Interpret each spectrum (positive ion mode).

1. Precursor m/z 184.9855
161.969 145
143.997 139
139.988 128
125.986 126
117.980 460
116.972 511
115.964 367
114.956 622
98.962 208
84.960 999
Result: Likely inorganic or metal-containing ion. Eluted at 331 s.

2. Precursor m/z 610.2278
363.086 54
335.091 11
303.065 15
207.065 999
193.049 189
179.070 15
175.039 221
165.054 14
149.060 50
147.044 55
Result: Ion formula probably C32H36NO11+. Eluted at 332 s.
Assigned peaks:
- 147.044: C9H7O2+
- 149.060: C9H9O2+
- 175.039: C10H7O3+
- 193.049: C10H9O4+
- 207.065: C11H11O4+
- 363.086: C21H15O6+

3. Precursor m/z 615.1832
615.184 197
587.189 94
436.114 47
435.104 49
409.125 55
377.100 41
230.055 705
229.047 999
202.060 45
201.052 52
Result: Ion formula probably C32H32NaO11+. Eluted at 333 s.
Assigned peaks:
- 201.052: C10H10NaO3+
- 229.047: C11H10NaO4+
- 230.055: C11H11NaO4+•
- 377.100: C20H18NaO6+
- 409.125: C21H22NaO7+
- 587.189: C31H32NaO10+ (loss of CO)
- 615.184: C32H32NaO11+ (precursor)

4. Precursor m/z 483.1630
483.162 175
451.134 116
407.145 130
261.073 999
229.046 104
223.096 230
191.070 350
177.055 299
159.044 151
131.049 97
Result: Likely formula C24H28O9 ([M+Na]+, ion C24H28NaO9+). A better scan would help confirm this. Eluted at 335 s.
Assigned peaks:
- 131.049: C9H7O+
- 159.044: C10H7O2+
- 177.055: C10H9O3+
- 191.070: C11H11O3+
- 223.096: C12H15O4+
- 261.073: C12H14NaO5+
- 483.162: C24H28NaO9+ (precursor)

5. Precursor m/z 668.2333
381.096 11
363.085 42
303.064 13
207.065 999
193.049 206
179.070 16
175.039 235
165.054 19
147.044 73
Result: Ion formula probably C34H38NO13+. Eluted at 338 s.
Assigned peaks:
- 147.044: C9H7O2+
- 175.039: C10H7O3+
- 193.049: C10H9O4+
- 207.065: C11H11O4+

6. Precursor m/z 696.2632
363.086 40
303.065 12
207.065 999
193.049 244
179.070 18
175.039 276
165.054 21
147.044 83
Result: Candidate ion formulas, none certain: C29H47NO16P+ 0.17. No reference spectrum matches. Eluted at 339 s.

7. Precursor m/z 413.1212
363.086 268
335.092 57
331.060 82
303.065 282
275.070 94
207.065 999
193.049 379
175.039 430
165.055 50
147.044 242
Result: Ion formula probably C22H21O8+. Eluted at 339 s.
Assigned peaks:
- 147.044: C9H7O2+
- 165.055: C9H9O3+
- 175.039: C10H7O3+
- 193.049: C10H9O4+
- 207.065: C11H11O4+
- 275.070: C18H11O3+ (loss of C4H10O5)
- 303.065: C19H11O4+ (loss of C3H10O4)
- 331.060: C20H11O5+ (loss of C2H10O3)
- 335.092: C20H15O5+ (loss of C2H6O3)

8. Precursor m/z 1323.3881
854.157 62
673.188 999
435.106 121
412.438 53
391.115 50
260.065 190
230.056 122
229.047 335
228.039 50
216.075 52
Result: Ion formula probably C68H68NaO26+. Much of the strong signal is not assigned to this ion. Eluted at 339 s.

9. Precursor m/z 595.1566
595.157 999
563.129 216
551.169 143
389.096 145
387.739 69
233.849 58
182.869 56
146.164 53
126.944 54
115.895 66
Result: Ion formula probably C32H28NaO10+. A better scan would help confirm this. Eluted at 341 s.

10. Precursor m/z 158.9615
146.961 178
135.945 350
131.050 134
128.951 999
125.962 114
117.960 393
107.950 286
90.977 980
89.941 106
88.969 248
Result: Likely inorganic or metal-containing ion. Eluted at 342 s.

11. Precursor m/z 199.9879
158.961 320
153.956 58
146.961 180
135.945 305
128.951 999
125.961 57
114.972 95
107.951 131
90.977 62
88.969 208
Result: Likely inorganic or metal-containing ion. Eluted at 342 s.

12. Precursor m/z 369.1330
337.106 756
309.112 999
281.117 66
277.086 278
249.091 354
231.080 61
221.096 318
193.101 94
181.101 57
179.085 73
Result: Likely formula C21H20O6 ([M+H]+, ion C21H21O6+). Eluted at 343 s.
Assigned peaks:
- 181.101: C14H13+ (loss of C7H8O6)
- 193.101: C15H13+ (loss of C6H8O6)
- 221.096: C16H13O+ (loss of C5H8O5)
- 231.080: C17H11O+ (loss of C4H10O5)
- 249.091: C17H13O2+ (loss of C4H8O4)
- 277.086: C18H13O3+ (loss of C3H8O3)
- 281.117: C18H17O3+ (loss of C3H4O3)
- 309.112: C19H17O4+ (loss of C2H4O2)

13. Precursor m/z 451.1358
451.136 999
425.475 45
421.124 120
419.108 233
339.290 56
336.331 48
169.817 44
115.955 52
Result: Ion formula probably C23H24NaO8+. A better scan would help confirm this. Eluted at 344 s.

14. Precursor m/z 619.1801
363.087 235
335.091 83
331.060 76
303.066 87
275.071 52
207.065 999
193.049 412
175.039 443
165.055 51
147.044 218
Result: Ion formula probably C33H31O12+. Eluted at 344 s.
Assigned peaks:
- 147.044: C9H7O2+
- 165.055: C9H9O3+
- 175.039: C10H7O3+
- 193.049: C10H9O4+
- 207.065: C11H11O4+
- 275.071: C18H11O3+
- 303.066: C19H11O4+
- 331.060: C20H11O5+
- 335.091: C20H15O5+
- 363.087: C21H15O6+

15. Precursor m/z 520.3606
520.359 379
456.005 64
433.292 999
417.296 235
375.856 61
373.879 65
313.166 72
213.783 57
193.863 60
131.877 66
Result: Ion formula probably C28H51NNaO6+. A better scan would help confirm this. Eluted at 346 s.
Assigned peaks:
- 313.166: C16H25O6+
- 433.292: C24H42NaO5+ (loss of C4H9NO)
- 520.359: C28H51NNaO6+ (precursor)

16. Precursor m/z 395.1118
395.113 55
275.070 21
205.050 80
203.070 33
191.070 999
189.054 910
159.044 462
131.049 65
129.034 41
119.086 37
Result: Ion formula probably C22H19O7+. Eluted at 351 s.
Assigned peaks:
- 129.034: C9H5O+
- 131.049: C9H7O+
- 159.044: C10H7O2+
- 189.054: C11H9O3+
- 191.070: C11H11O3+
- 205.050: C11H9O4+ (loss of C11H10O3)
- 395.113: C22H19O7+ (precursor)
Candidates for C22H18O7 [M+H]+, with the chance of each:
- COC1CC(=O)c2cccc3c2C12Oc1cccc4c1C(O3)(O2)C(OC)CC4=O (in silico), p=0.10
- none of these, p=0.90

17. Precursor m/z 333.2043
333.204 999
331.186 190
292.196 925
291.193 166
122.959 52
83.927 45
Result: Ion formula probably C18H30NaO4+. Another ion of the same compound would help confirm this. Eluted at 352 s.

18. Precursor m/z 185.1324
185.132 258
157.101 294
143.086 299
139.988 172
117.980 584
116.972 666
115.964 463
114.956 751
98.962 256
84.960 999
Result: Ion formula probably C14H17+. A better scan would help confirm this. Much of the strong signal is not assigned to this ion. Eluted at 361 s.

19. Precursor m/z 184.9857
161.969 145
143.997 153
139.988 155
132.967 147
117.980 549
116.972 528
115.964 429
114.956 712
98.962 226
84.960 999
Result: Likely inorganic or metal-containing ion. Eluted at 362 s.

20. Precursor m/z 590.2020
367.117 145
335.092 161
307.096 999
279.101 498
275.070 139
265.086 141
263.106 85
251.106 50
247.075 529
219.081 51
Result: Ion formula probably C32H32NO10+. Eluted at 364 s.
Assigned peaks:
- 219.081: C16H11O+
- 247.075: C17H11O2+
- 251.106: C17H15O2+
- 263.106: C18H15O2+
- 265.086: C17H13O3+
- 279.101: C18H15O3+
- 307.096: C19H15O4+
- 335.092: C20H15O5+

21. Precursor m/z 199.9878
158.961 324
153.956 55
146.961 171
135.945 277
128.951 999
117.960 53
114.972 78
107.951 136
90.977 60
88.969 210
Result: Likely inorganic or metal-containing ion. Eluted at 369 s.

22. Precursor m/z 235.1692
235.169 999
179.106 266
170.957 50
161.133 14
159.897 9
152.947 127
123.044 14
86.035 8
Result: [M+H]+ of C15H22O2; best candidate, uncertain: 3,5-Ditert-butyl-4-hydroxybenzaldehyde, CC(C)(C)c1cc(C=O)cc(C(C)(C)C)c1O. Eluted at 377 s.
Assigned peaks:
- 123.044: C7H7O2+ (loss of C8H16)
- 161.133: C12H17+ (loss of C3H6O2)
- 179.106: C11H15O2+ (loss of C4H8)
- 235.169: C15H23O2+ (precursor)
Candidates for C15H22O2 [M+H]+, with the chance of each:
- 3,5-Ditert-butyl-4-hydroxybenzaldehyde, CC(C)(C)c1cc(C=O)cc(C(C)(C)C)c1O, p=0.63
- 3,5-Di-tert-butylsalicylaldehyde, CC(C)(C)c1cc(C=O)c(O)c(C(C)(C)C)c1, p=0.16
- none of these, p=0.21

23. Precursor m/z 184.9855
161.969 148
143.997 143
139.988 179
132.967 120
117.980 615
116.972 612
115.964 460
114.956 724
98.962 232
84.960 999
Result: Likely inorganic or metal-containing ion. Eluted at 383 s.

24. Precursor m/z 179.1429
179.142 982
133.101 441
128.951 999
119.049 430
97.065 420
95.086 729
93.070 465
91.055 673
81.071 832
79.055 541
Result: Ion formula C12H19O+; adduct and structure open. Eluted at 384 s.
Assigned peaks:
- 79.055: C6H7+ (loss of C6H12O)
- 81.071: C6H9+ (loss of C6H10O)
- 91.055: C7H7+ (loss of C5H12O)
- 93.070: C7H9+ (loss of C5H10O)
- 95.086: C7H11+ (loss of C5H8O)
- 97.065: C6H9O+ (loss of C6H10)
- 133.101: C10H13+ (loss of C2H6O)
- 179.142: C12H19O+ (precursor)

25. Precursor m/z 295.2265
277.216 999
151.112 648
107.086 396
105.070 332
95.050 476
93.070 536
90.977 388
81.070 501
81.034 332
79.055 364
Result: Tentatively the lipid FA 18:3;O (C18H30O3, [M+H]+). Eluted at 390 s.
Assigned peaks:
- 79.055: C6H7+
- 81.034: C5H5O+
- 81.070: C6H9+
- 93.070: C7H9+
- 95.050: C6H7O+
- 105.070: C8H9+ (loss of C10H22O3)
- 107.086: C8H11+ (loss of C10H20O3)
- 151.112: C10H15O+ (loss of C8H16O2)
- 277.216: C18H29O2+ (loss of H2O)

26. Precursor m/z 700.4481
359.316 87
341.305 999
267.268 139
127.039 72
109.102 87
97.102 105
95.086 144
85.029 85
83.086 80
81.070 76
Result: Ion formula probably C33H66NO14+. Eluted at 392 s.
Assigned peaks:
- 81.070: C6H9+
- 83.086: C6H11+
- 85.029: C4H5O2+
- 95.086: C7H11+
- 97.102: C7H13+
- 109.102: C8H13+
- 127.039: C6H7O3+
- 267.268: C18H35O+
- 341.305: C21H41O3+
- 359.316: C21H43O4+

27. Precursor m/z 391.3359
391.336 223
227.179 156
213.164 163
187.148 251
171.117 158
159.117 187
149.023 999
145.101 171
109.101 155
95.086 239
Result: Ion formula probably C29H43+. Possibly formed in the source. Eluted at 397 s.
Assigned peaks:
- 95.086: C7H11+
- 109.101: C8H13+
- 145.101: C11H13+
- 159.117: C12H15+
- 171.117: C13H15+
- 187.148: C14H19+
- 213.164: C16H21+ (loss of C13H22)
- 227.179: C17H23+ (loss of C12H20)
- 391.336: C29H43+ (precursor)

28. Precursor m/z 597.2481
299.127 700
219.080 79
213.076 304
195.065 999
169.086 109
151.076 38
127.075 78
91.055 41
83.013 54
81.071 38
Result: The ion at 299.127 would be the monomer if this is a proton-bound dimer. Low-mass fragments fit 127.075 C7H11O2+, 83.013 C4H3O2+. No confident formula. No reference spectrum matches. Eluted at 419 s.

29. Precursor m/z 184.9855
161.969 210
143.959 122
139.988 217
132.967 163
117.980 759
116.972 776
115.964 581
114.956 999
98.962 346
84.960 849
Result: Likely inorganic or metal-containing ion. Eluted at 434 s.

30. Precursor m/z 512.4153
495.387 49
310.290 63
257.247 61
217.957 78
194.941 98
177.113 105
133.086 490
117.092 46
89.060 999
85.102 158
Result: [M+NH4]+ of C26H54O8; a weak lead is Dodecylheptaglycol, CCCCCCCCCCCCOCCOCCOCCOCCOCCOCCOCCO or something close to it. Class: Organooxygen compounds. Eluted at 434 s.
Assigned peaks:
- 85.102: C6H13+
- 89.060: C4H9O2+
- 117.092: C6H13O2+
- 133.086: C6H13O3+
- 177.113: C8H17O4+
- 257.247: C16H33O2+
Candidates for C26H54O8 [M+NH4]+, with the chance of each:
- Dodecylheptaglycol, CCCCCCCCCCCCOCCOCCOCCOCCOCCOCCOCCO, p=0.68
- none of these, p=0.32

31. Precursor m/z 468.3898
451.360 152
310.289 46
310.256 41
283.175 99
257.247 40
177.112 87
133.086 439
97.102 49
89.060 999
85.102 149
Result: Likely formula C24H50O7 ([M+NH4]+, ion C24H54NO7+). Class: Organooxygen compounds. Eluted at 438 s.
Assigned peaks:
- 85.102: C6H13+
- 97.102: C7H13+
- 283.175: C12H27O7+ (loss of C12H27N)
Candidates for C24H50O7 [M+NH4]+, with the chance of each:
- Hexaethylene glycol monododecyl ether, CCCCCCCCCCCCOCCOCCOCCOCCOCCOCCO, p=0.38
- CCCCCCCCCCC(C)OCCOCCOCCOCCOCCOCCO (in silico), p=0.05
- none of these, p=0.57

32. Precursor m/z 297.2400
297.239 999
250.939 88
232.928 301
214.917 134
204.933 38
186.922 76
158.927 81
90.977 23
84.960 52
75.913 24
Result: Likely inorganic or metal-containing ion. Eluted at 446 s.

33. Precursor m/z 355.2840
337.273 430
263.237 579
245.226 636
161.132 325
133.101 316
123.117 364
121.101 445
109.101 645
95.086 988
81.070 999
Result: Likely formula C21H38O4 ([M+H]+, ion C21H39O4+). Eluted at 457 s.
Assigned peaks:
- 81.070: C6H9+
- 95.086: C7H11+
- 109.101: C8H13+
- 121.101: C9H13+
- 123.117: C9H15+
- 133.101: C10H13+
- 161.132: C12H17+ (loss of C9H22O4)
- 245.226: C18H29+ (loss of C3H10O4)
- 263.237: C18H31O+ (loss of C3H8O3)
- 337.273: C21H37O3+ (loss of H2O)

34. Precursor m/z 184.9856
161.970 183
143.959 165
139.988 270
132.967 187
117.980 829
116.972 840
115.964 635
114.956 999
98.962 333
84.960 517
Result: Likely inorganic or metal-containing ion. Eluted at 467 s.

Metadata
Organism or sample type: Stachytarpheta cayennensis
Instrument: Q Exactive
Latitude and longitude as deposited: 21.62 N, 158.01 W
Method: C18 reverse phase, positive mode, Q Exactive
Material: plant
Extract: methanol-water (4:1)
Dataset: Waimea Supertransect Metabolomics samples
